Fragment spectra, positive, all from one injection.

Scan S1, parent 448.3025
(431.300 : 19); (430.295 : 43) "C26H40NO4+ (loss of H2O)"; (413.287 : 46); (412.284 : 100) "C26H38NO3+ (loss of 2 H2O)"; (337.253 : 20) "C24H33O+"
(320.245 : 14) "C16H34NO5+"; (319.243 : 15) "C24H31+"; (227.142 : 38) "C16H19O+"; (215.144 : 15) "C15H19O+"; (213.164 : 15) "C16H21+"
(211.147 : 13) "C16H19+"; (210.140 : 15); (171.118 : 13) "C13H15+"; (122.105 : 12)
Result: [M+H-H2O]+ of C26H43NO6; best candidate, uncertain: glycocholic acid, CC(CCC(=O)NCC(=O)O)C1CCC2C3C(O)CC4CC(O)CCC4(C)C3CC(O)C12C. Retention time: 339 s.
Ranked candidates: glycocholic acid, CC(CCC(=O)NCC(=O)O)C1CCC2C3C(O)CC4CC(O)CCC4(C)C3CC(O)C12C as [M+H-H2O]+, p=0.60 | 7-oxo-glycolithocholate, CC(CCC(=O)NCC(=O)O)C1CCC2C3C(=O)CC4CC(O)CCC4(C)C3CCC12C as [M+H]+, p=0.07 | not listed, p=0.33

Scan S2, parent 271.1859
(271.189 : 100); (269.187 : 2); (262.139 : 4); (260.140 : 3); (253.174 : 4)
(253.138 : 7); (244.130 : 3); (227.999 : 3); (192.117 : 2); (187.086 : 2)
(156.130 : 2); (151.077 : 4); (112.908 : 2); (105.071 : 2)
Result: No confident formula. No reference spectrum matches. Retention time: 340 s.

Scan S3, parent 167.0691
(165.130 : 7); (130.991 : 9); (123.116 : 4); (121.065 : 5) "C8H9O+ (loss of CH2O2)"; (111.087 : 7)
(108.052 : 7); (107.050 : 100) "C7H7O+ (loss of C2H4O2)"; (102.998 : 7)
Result: [M+H]+ of C9H10O3; best candidate, uncertain: 3-(4-hydroxyphenyl)propionic acid, O=C(O)CCc1ccc(O)cc1. Retention time: 345 s.
Ranked candidates for C9H10O3 [M+H]+: 3-(4-hydroxyphenyl)propionic acid, O=C(O)CCc1ccc(O)cc1, p=0.56 | not listed, p=0.44

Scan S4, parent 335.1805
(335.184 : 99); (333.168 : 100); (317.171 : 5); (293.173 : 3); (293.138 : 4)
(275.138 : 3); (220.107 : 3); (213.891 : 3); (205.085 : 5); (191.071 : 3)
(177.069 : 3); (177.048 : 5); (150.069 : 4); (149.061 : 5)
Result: Candidate ion formulas, none certain: C14H27N2O7+ (score 0.81, explains 64%). If right, neutral C14H26N2O7, [M+H]+. If C14H27N2O7+: fragments: 317.171 C14H25N2O6+, 205.085 C12H13O3+, 149.061 C9H9O2+. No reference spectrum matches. Retention time: 366 s.

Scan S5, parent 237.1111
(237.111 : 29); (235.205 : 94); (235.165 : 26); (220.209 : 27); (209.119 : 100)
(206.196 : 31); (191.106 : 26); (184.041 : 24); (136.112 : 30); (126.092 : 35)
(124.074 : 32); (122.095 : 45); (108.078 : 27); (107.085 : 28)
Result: Ion formula probably C13H17O4+. A better scan would help confirm this. Some main peaks are unassigned, so the spectrum may be mixed. Retention time: 379 s.

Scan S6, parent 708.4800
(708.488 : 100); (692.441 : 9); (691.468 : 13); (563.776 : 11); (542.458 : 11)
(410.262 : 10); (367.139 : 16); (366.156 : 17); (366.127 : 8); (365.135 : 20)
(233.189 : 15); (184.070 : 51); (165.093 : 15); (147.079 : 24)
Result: Ion formula probably C36H71NO10P+. Retention time: 458 s.

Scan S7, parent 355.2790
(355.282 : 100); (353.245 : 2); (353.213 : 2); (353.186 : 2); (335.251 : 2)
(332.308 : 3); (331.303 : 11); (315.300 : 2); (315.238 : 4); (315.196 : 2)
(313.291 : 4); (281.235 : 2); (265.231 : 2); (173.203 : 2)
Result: Fragments with one fitting formula: 173.203 C10H25N2+. No confident formula. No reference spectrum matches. Retention time: 524 s.

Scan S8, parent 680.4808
(680.485 : 47) "precursor"; (678.469 : 17); (677.483 : 6); (663.394 : 6); (429.255 : 9) "C26H38O3P+"
(387.277 : 6); (365.122 : 8); (334.196 : 6); (333.164 : 6); (311.253 : 6)
(189.020 : 6); (184.074 : 100) "C5H15NO4P+"; (168.076 : 6); (137.105 : 6)
Result: Ion formula probably C42H67NO4P+. This spectrum alone may not be enough to confirm it. Retention time: 539 s.

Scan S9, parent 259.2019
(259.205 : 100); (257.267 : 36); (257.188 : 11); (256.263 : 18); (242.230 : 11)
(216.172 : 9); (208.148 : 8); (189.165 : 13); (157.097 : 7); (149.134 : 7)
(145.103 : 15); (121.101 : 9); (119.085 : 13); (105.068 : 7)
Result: No confident formula. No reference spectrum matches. Retention time: 546 s.

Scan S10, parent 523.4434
(520.357 : 3); (305.260 : 3); (291.226 : 9); (288.731 : 4); (275.220 : 6)
(274.223 : 27); (273.218 : 100) "C17H30NaO+"; (273.178 : 5); (271.205 : 11); (251.237 : 5) "C17H31O+"
(224.041 : 3); (135.115 : 3); (109.036 : 3); (97.096 : 3)
Result: Ion formula probably C34H60NaO2+. Retention time: 559 s.

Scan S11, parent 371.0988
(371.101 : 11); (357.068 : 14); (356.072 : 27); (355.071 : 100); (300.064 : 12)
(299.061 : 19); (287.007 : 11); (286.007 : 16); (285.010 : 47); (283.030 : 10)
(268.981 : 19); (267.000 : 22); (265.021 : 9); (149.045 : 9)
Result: Reads as siloxane background ion. Retention time: 573 s.

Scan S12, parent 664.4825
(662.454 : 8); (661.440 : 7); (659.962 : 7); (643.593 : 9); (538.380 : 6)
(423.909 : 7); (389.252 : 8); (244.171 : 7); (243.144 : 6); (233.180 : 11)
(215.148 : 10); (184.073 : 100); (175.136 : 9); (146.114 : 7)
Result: Candidate ion formulas, none certain: C35H70NO8S+ (score 0.19, explains 70%). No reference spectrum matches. Retention time: 575 s.

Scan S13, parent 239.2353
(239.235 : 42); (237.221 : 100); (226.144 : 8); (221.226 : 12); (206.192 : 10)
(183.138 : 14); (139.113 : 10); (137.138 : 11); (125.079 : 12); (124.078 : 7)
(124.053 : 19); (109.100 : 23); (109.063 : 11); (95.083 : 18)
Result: The ion is C16H31O+. A better scan would help confirm this. Retention time: 581 s.

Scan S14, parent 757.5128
(757.516 : 100) "precursor"; (755.539 : 12); (755.042 : 27); (729.907 : 5); (548.605 : 5)
(313.108 : 5); (291.220 : 7); (284.211 : 6); (264.201 : 5); (233.172 : 7)
(184.075 : 26); (175.133 : 10) "C9H19O3+"; (131.081 : 5) "C5H11N2O2+"; (71.033 : 6)
Result: Ion formula probably C40H74N2O9P+. Retention time: 611 s.

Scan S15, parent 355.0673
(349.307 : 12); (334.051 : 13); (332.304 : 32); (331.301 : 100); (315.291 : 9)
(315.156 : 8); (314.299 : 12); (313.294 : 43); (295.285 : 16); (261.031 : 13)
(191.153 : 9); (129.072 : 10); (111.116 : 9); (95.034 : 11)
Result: Fragments with one fitting formula: 111.116 C8H15+. No confident formula. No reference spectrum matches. Retention time: 613 s.

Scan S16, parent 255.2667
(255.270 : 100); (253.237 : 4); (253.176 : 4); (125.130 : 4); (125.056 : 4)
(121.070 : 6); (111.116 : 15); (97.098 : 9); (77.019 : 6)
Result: Ion formula probably C17H35O+. A better scan would help confirm this. Retention time: 624 s.

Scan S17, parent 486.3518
(486.355 : 100) "precursor"; (484.485 : 4); (484.380 : 4); (483.361 : 3); (374.229 : 3) "C20H33NNaO4+"
(262.105 : 3) "C12H17NNaO4+"; (248.163 : 3); (248.128 : 5) "C14H18NO3+"; (211.149 : 3) "C16H19+"; (155.074 : 3)
(147.118 : 4) "C11H15+"; (129.070 : 4) "C10H9+"; (108.060 : 3); (107.088 : 3)
Result: Ion formula probably C28H49NNaO4+. This ion alone may not settle the call. Retention time: 632 s.

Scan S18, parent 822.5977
(822.601 : 100) "precursor"; (820.611 : 8); (808.635 : 9); (647.569 : 5); (646.572 : 6)
(574.442 : 5) "C35H61NO3P+"; (486.360 : 6); (413.276 : 6); (380.342 : 5); (365.133 : 5)
(308.261 : 6) "C19H34NO2+"; (215.141 : 9); (185.082 : 7) "C9H13O4+"; (184.073 : 85) "C5H15NO4P+"
Result: Ion formula probably C47H85NO8P+. Retention time: 634 s.

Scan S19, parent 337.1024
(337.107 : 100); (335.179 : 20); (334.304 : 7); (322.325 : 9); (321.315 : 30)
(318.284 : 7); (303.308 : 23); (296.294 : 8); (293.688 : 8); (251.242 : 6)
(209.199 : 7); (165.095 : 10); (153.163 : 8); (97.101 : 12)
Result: Fragments with one fitting formula: 153.163 C11H21+, 97.101 C7H13+. No confident formula. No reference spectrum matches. Retention time: 636 s.

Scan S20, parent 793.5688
(791.665 : 14); (791.560 : 19); (790.566 : 15); (465.338 : 9) "C24H50O6P+"; (407.296 : 9)
(378.286 : 10) "C19H40NO6+"; (320.237 : 10); (262.197 : 11); (233.175 : 13) "C12H25O4+"; (184.074 : 100) "C5H15NO4P+"
(168.078 : 27) "C5H15NO3P+"; (137.107 : 10) "C8H13N2+"; (117.090 : 23) "C6H13O2+"; (108.088 : 10)
Result: Tentatively the lipid PS 35:1 (C41H78NO10P, [M+NH4]+). Retention time: 643 s.

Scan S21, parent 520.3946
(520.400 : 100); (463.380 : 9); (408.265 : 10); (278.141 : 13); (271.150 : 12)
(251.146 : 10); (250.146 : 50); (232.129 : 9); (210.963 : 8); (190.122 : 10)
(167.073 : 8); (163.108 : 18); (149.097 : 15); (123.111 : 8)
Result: Ion formula probably C31H54NO5+. A better scan would help confirm this. Retention time: 652 s.

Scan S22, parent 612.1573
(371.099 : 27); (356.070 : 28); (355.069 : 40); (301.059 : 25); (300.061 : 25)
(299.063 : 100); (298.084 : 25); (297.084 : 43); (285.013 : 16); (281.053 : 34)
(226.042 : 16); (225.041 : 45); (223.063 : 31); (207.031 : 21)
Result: No confident formula. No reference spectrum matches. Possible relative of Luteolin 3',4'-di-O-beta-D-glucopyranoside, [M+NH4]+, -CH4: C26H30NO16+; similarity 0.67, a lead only. Retention time: 663 s.

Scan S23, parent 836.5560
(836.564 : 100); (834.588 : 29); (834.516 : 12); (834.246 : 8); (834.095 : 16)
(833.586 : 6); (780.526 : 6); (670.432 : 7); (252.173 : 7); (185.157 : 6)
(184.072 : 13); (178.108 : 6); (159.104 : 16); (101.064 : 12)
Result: Ion formula probably C45H84KNO8P+. This ion alone may not settle the call. Retention time: 673 s.

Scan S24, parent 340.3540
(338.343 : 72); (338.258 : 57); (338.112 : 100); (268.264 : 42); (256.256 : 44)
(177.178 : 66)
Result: The ion is C22H46NO+. A better scan would help confirm this. Retention time: 684 s.

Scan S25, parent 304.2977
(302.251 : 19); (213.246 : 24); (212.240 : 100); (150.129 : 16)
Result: The ion is C21H38N+. A better scan would help confirm this. Retention time: 737 s.

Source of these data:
Organism: Tunicata
MS platform: Bruker Maxis qTOF
Preparation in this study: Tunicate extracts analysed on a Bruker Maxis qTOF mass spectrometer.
Sample metadata: material: tunicate extract; setting: South Africa marine collection; method: Bruker Maxis qTOF
Study: South African Tunicate Collection
Repository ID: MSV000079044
